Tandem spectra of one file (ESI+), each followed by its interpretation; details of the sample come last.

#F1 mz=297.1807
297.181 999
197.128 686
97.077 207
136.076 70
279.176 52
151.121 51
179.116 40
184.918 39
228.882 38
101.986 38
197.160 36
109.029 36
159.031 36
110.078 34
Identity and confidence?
Tentative composition C15H25N2O4+. Estimated probability 0.67. Observed at 3.0 min.
Fragment ions: 97.077 C5H9N2+ | 109.029 C6H5O2+ | 136.076 C8H10NO+ | 179.116 C10H15N2O+ | 197.128 C10H17N2O2+ | 297.181 C15H25N2O4+ (precursor)

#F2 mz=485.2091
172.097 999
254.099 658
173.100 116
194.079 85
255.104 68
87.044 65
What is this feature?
Tentative composition C20H34N2NaO10+. Estimated probability 0.89. Observed at 3.1 min.
Fragment ions: 87.044 C4H7O2+ | 172.097 C8H14NO3+ | 254.099 C10H17NNaO5+

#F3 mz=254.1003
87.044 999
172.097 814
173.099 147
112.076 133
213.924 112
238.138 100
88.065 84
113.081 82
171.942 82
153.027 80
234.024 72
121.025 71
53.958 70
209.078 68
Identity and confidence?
Tentative composition C10H17NNaO5+. Estimated probability 0.61. Observed at 3.1 min.
Chance of each structure for C10H17NO5 [M+Na]+: 2-[acetyl(2-acetyloxyethyl)amino]ethyl acetate, CC(=O)OCCN(CCOC(C)=O)C(C)=O 0.40 | none of these 0.60
Fragment ions: 87.044 C4H7O2+ | 112.076 C6H10NO+ | 121.025 C5H6NaO2+ | 172.097 C8H14NO3+ loss of C2H3NaO2 | 209.078 C9H14NaO4+ loss of CH3NO

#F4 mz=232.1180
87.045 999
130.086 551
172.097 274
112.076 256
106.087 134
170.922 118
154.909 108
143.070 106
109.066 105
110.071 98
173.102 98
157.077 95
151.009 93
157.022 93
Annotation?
C10H18NO5+; most likely C10H17NO5 as [M+H]+. No structure assigned. Estimated probability 0.76. Observed at 3.1 min.
Chance of each structure for C10H17NO5 [M+H]+: 2-[acetyl(2-acetyloxyethyl)amino]ethyl acetate, CC(=O)OCCN(CCOC(C)=O)C(C)=O 0.40 | none of these 0.60
Fragment ions: 87.045 C4H7O2+ | 106.087 C4H12NO2+ | 112.076 C6H10NO+ | 130.086 C6H12NO2+ | 143.070 C7H11O3+ loss of C3H7NO2 | 172.097 C8H14NO3+ loss of C2H4O2

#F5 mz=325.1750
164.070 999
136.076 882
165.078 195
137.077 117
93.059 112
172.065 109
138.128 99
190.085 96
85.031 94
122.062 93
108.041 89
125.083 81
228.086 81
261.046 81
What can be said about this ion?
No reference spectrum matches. No confident formula. By mass alone: 138.128 C9H16N+. Observed at 3.5 min.

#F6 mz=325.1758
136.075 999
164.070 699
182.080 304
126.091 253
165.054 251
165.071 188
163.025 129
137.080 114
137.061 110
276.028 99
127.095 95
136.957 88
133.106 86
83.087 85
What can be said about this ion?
Tentative composition C16H25N2O5+. This spectrum alone may not be enough to confirm it. Estimated probability 0.71. Observed at 3.5 min.
Fragment ions: 126.091 C7H12NO+ | 136.075 C8H10NO+ | 164.070 C9H10NO2+ | 165.054 C9H9O3+ | 182.080 C9H12NO3+

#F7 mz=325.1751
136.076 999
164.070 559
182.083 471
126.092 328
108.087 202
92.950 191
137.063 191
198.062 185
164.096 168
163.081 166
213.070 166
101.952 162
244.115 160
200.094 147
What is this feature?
Tentative composition C16H25N2O5+. This spectrum alone may not be enough to confirm it. Some main peaks are unassigned, so the spectrum may be mixed. Observed at 3.6 min.

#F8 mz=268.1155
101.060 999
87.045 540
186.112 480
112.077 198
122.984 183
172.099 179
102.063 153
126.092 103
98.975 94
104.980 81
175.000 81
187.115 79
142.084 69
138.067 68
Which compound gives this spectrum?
Tentative composition C11H19NNaO5+. Estimated probability 0.53. Observed at 3.6 min.
Chance of each structure for C11H19NO5 [M+Na]+: CC(=O)OCCCN(CCOC(C)=O)C(C)=O (in silico) 0.12 | 6-[(4-methoxy-4-oxobutyl)amino]-6-oxohexanoic acid, COC(=O)CCCNC(=O)CCCCC(=O)O 0.03 | none of these 0.85
Fragment ions: 87.045 C4H7O2+ | 101.060 C5H9O2+ | 112.077 C6H10NO+ | 126.092 C7H12NO+ | 142.084 C5H13NNaO2+ | 186.112 C9H16NO3+ loss of C2H3NaO2

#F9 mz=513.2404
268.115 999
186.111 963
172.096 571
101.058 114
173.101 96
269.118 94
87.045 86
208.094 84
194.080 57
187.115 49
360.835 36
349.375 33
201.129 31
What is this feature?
Tentative composition C22H38N2NaO10+. Estimated probability 0.78. Observed at 3.7 min.
Fragment ions: 87.045 C4H7O2+ | 172.096 C8H14NO3+ | 208.094 C9H15NNaO3+ | 268.115 C11H19NNaO5+

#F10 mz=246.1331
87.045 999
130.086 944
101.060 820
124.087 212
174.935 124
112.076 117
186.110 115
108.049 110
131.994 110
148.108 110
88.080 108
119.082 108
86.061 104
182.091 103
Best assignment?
C11H20NO5+; most likely C11H19NO5 as [M+H]+. No structure assigned. Estimated probability 0.76. Observed at 3.7 min.
Fragment ions: 86.061 C4H8NO+ | 87.045 C4H7O2+ | 101.060 C5H9O2+ | 112.076 C6H10NO+ | 130.086 C6H12NO2+ | 131.994 C3H2NO5+

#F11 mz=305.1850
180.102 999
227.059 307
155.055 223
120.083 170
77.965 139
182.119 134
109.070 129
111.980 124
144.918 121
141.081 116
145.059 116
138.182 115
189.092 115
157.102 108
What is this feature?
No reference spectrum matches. No confident formula. By mass alone: 157.102 C12H13+. Observed at 3.9 min.

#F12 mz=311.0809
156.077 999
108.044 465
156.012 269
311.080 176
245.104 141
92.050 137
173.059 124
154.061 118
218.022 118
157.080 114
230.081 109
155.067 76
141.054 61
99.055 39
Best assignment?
Likely Sulfadimethoxine, COc1cc(NS(=O)(=O)c2ccc(N)cc2)nc(OC)n1 (C12H14N4O4S, [M+H]+). Estimated probability 0.78. Observed at 4.3 min.
Chance of each structure for C12H14N4O4S [M+H]+: Sulfadimethoxine, COc1cc(NS(=O)(=O)c2ccc(N)cc2)nc(OC)n1 0.78 | sulphamoprine, COc1cc(OC)nc(NS(=O)(=O)c2ccc(N)cc2)n1 0.09 | Sulfadoxine, COc1ncnc(NS(=O)(=O)c2ccc(N)cc2)c1OC 0.05 | none of these 0.08
Fragment ions: 92.050 C6H6N+ from *c1ccc(N)cc1 | 108.044 C6H6NO+ | 141.054 C7H9O3+ | 154.061 C6H8N3O2+ from *Nc1cc(OC)nc(OC)n1 | 156.012 C6H6NO2S+ from *S(=O)(=O)c1ccc(N)cc1 | 156.077 C6H10N3O2+ from *Nc1cc(OC)nc(OC)n1 | 218.022 C6H8N3O4S+ from *S(=O)(=O)Nc1cc(OC)nc(OC)n1 | 245.104 C12H13N4O2+ loss of H2O2S | 311.080 C12H15N4O4S+ (precursor)

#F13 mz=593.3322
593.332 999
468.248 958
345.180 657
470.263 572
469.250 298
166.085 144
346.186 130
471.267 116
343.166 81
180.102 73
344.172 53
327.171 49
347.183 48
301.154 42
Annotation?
Tentatively Urobilinogen, CCC1=C(C)C(Cc2[nH]c(Cc3[nH]c(CC4NC(=O)C(C)=C4CC)c(C)c3CCC(=O)O)c(CCC(=O)O)c2C)NC1=O (C33H44N4O6, [M+H]+). Estimated probability 0.58. Observed at 4.3 min.
Chance of each structure for C33H44N4O6 [M+H]+: Urobilinogen, CCC1=C(C)C(Cc2[nH]c(Cc3[nH]c(CC4NC(=O)C(C)=C4CC)c(C)c3CCC(=O)O)c(CCC(=O)O)c2C)NC1=O 0.58 | CCC=C(C)C(Cc1[nH]c(C=C2N=C(CC3NC(=O)C(C)=C3CC)C(C)=C2CCC(=O)O)c(CCC(=O)O)c1C)NC=O 0.04 | CCC1=C(C)C(Cc2[nH]c(Cc3[nH]c(CC4NC(=O)C(CC)=C4C)c(C)c3CCC(=O)O)c(CCC(=O)O)c2C)NC1=O 0.04 | none of these 0.34
Fragment ions: 180.102 C10H14NO2+ | 301.154 C17H21N2O3+ | 327.171 C19H23N2O3+ | 345.180 C19H25N2O4+ | 468.248 C26H34N3O5+ | 470.263 C26H36N3O5+ | 593.332 C33H45N4O6+ (precursor)

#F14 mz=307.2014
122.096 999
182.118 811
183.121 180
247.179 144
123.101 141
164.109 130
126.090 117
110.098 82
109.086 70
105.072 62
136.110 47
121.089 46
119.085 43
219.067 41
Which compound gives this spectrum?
Tentative composition C17H27N2O3+. Estimated probability 0.51. Observed at 4.6 min.
Fragment ions: 119.085 C9H11+ | 122.096 C8H12N+ | 126.090 C7H12NO+ | 182.118 C10H16NO2+ | 247.179 C15H23N2O+ loss of C2H4O2

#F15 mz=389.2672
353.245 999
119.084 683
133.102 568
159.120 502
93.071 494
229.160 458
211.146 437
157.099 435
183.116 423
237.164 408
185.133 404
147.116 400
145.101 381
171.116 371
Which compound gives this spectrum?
Ion formula C24H37O4+; adduct and structure open. A better scan would help confirm this. Estimated probability 0.91. Observed at 4.8 min.
Fragment ions: 93.071 C7H9+ | 133.102 C10H13+ | 145.101 C11H13+ | 147.116 C11H15+ | 171.116 C13H15+ | 183.116 C14H15+ | 185.133 C14H17+ | 229.160 C16H21O+ | 353.245 C24H33O2+ loss of 2 H2O

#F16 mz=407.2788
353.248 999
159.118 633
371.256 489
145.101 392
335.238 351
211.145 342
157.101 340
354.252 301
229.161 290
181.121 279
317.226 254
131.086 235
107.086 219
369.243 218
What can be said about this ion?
Tentatively CC(CCC(=O)O)C1CCC2C3C(=O)C(O)C4CC(O)CCC4(C)C3CCC12C or a related isomer (C24H38O5, [M+H]+). Estimated probability 0.60. Observed at 4.8 min.
Chance of each structure for C24H38O5 [M+H]+: CC(CCC(=O)O)C1CCC2C3C(=O)C(O)C4CC(O)CCC4(C)C3CCC12C 0.17 | CC(CCC(=O)O)C1CCC2C3C(=CC(O)C12C)C1(C)CCC(O)CC1CC3O 0.05 | none of these 0.78
Fragment ions: 107.086 C8H11+ | 131.086 C10H11+ | 145.101 C11H13+ | 157.101 C12H13+ | 159.118 C12H15+ | 181.121 C11H17O2+ | 317.226 C24H29+ loss of H10O5 | 335.238 C24H31O+ loss of H8O4 | 353.248 C24H33O2+ loss of 3 H2O | 371.256 C24H35O3+ loss of 2 H2O

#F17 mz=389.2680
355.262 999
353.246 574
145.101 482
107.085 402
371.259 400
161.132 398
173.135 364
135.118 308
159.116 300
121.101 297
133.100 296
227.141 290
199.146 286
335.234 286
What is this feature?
Ion formula C24H37O4+; adduct and structure open. Estimated probability 1.00. Observed at 4.9 min.
Fragment ions: 107.085 C8H11+ | 121.101 C9H13+ | 135.118 C10H15+ | 145.101 C11H13+ | 159.116 C12H15+ | 161.132 C12H17+ | 199.146 C15H19+ | 227.141 C16H19O+ | 353.246 C24H33O2+ loss of 2 H2O | 371.259 C24H35O3+ loss of H2O

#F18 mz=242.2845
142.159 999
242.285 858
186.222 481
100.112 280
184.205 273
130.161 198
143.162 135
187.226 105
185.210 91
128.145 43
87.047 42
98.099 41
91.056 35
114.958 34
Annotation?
Tentative composition C16H36N+. A better scan would help confirm this. Estimated probability 0.90. Observed at 5.0 min.
Fragment ions: 100.112 C6H14N+ | 142.159 C9H20N+ | 184.205 C12H26N+ loss of C4H10 | 186.222 C12H28N+ loss of C4H8 | 242.285 C16H36N+ (precursor)

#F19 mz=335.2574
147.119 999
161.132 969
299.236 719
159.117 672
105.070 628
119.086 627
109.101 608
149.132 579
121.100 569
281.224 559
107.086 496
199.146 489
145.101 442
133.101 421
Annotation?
C21H35O3+; most likely C21H34O3 as [M+H]+. No structure assigned. Estimated probability 0.93. Observed at 5.4 min.
Chance of each structure for C21H34O3 [M+H]+: 11-Keto-pregnanediol, CC(O)C1CCC2C3CCC4CC(O)CCC4(C)C3C(=O)CC12C 0.30 | CC(=O)C1(O)CCC2C3CCC4CC(O)CCC4(C)C3CCC21C 0.22 | CC(=O)C1CCC2C3CC(O)C4CC(O)CCC4(C)C3CCC12C 0.06 | 3alpha,12alpha-Dihydroxy-5beta-pregnan-20-one, CC(=O)C1CCC2C3CCC4CC(O)CCC4(C)C3CC(O)C12C 0.04 | Lycopersiconol, CC(=O)C1C(O)CC2C3CCC4CC(O)CCC4(C)C3CCC21C 0.03 | none of these 0.35
Fragment ions: 105.070 C8H9+ | 107.086 C8H11+ | 109.101 C8H13+ | 119.086 C9H11+ | 121.100 C9H13+ | 133.101 C10H13+ | 145.101 C11H13+ | 149.132 C11H17+ | 159.117 C12H15+ | 161.132 C12H17+ | 281.224 C21H29+ loss of 3 H2O | 299.236 C21H31O+ loss of 2 H2O

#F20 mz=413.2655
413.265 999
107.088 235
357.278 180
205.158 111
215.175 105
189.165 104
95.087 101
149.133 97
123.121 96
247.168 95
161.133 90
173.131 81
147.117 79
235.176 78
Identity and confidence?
Tentative composition C24H38NaO4+. Observed at 5.7 min.

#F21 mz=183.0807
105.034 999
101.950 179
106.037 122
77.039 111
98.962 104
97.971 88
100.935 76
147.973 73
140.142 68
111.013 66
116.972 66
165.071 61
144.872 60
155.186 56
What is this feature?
Tentatively Benzophenone, O=C(c1ccccc1)c1ccccc1 (C13H10O, [M+H]+). Estimated probability 0.58. Observed at 5.9 min.
Chance of each structure for C13H10O [M+H]+: Benzophenone, O=C(c1ccccc1)c1ccccc1 0.58 | none of these 0.42
Fragment ions: 77.039 C6H5+ | 105.034 C7H5O+ loss of C6H6 | 165.071 C13H9+ loss of H2O

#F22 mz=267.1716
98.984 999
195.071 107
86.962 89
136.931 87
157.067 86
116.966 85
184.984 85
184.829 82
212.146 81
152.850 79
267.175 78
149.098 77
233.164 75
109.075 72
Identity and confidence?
Tentative composition C12H28O4P+. Estimated probability 0.86. Observed at 6.6 min.
Fragment ions: 98.984 H4O4P+

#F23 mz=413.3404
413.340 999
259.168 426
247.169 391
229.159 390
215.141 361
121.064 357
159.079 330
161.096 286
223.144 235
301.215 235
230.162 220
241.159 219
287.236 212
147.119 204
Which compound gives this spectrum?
Tentative composition C28H45O2+. Estimated probability 0.52. Observed at 8.2 min.
Fragment ions: 121.064 C8H9O+ | 159.079 C11H11O+ | 161.096 C11H13O+ | 215.141 C15H19O+ | 229.159 C16H21O+ | 241.159 C17H21O+ | 247.169 C16H23O2+ | 259.168 C17H23O2+ | 287.236 C20H31O+ | 301.215 C20H29O2+ | 413.340 C28H45O2+ (precursor)

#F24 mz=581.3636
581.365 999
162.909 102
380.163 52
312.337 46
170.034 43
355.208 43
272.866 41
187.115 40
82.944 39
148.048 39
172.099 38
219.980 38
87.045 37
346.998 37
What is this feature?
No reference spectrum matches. No confident formula. By mass alone: 87.045 C4H7O2+. Observed at 8.3 min.

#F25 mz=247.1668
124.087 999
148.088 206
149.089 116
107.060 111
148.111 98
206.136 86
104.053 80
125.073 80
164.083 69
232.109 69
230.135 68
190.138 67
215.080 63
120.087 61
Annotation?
Tentative composition C12H19N6+. A better scan would help confirm this. Estimated probability 0.83. Observed at 8.4 min.
Fragment ions: 107.060 C6H7N2+ | 124.087 C6H10N3+ | 148.088 C8H10N3+ loss of C4H9N3

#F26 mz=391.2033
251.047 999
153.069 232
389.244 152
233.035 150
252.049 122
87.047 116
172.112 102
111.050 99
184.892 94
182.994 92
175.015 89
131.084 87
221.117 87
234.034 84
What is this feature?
[M+H]+ of C22H31O4P; probably Isodecyl diphenyl phosphate, CC(C)CCCCCCCOP(=O)(Oc1ccccc1)Oc1ccccc1 or a near isomer. Estimated probability 0.76. Observed at 8.5 min.
Chance of each structure for C22H31O4P [M+H]+: Isodecyl diphenyl phosphate, CC(C)CCCCCCCOP(=O)(Oc1ccccc1)Oc1ccccc1 0.47 | decyl diphenyl phosphate, CCCCCCCCCCOP(=O)(Oc1ccccc1)Oc1ccccc1 0.09 | 3,7-dimethyloctyl diphenyl phosphate, CC(C)CCCC(C)CCOP(=O)(Oc1ccccc1)Oc1ccccc1 0.04 | none of these 0.40
Fragment ions: 131.084 C10H11+ | 153.069 C12H9+ | 175.015 C6H8O4P+ | 233.035 C12H10O3P+ | 251.047 C12H12O4P+

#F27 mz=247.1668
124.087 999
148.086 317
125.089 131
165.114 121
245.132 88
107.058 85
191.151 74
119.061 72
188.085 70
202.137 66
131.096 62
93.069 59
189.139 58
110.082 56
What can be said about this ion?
Ion formula C12H19N6+; adduct and structure open. A better scan would help confirm this. Estimated probability 0.95. Observed at 8.9 min.
Fragment ions: 93.069 C7H9+ | 119.061 C7H7N2+ | 124.087 C6H10N3+ | 148.086 C8H10N3+ loss of C4H9N3 | 165.114 C8H13N4+ loss of C4H6N2

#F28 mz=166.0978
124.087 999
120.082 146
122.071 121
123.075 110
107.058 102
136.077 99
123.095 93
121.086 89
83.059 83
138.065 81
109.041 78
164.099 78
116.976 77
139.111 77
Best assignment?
C8H12N3O+; most likely C8H11N3O as [M+H]+. No structure assigned. Estimated probability 0.80. Observed at 9.1 min.
Chance of each structure for C8H11N3O [M+H]+: CC(=O)Nc1c(N)cccc1N (in silico) 0.06 | CC(=O)Nc1nc(N)ccc1C (in silico) 0.04 | CC(=O)Nc1ccc(C)c(N)n1 (in silico) 0.03 | none of these 0.87
Fragment ions: 83.059 C4H7N2+ loss of C4H5NO | 122.071 C6H8N3+ loss of C2H4O | 124.087 C6H10N3+ loss of C2H2O | 138.065 C6H8N3O+ loss of C2H4

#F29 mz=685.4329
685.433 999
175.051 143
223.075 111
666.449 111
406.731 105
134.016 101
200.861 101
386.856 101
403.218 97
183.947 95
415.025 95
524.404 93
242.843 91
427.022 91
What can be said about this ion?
Ion formula C42H63NaO4P+; adduct and structure open. This ion alone may not settle the call. Observed at 9.4 min.

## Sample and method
The study covers: Homo sapiens, Rattus norvegicus
MS platform: maXis
Preparation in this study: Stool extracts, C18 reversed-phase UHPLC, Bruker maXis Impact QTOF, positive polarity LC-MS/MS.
Material: stool
Method: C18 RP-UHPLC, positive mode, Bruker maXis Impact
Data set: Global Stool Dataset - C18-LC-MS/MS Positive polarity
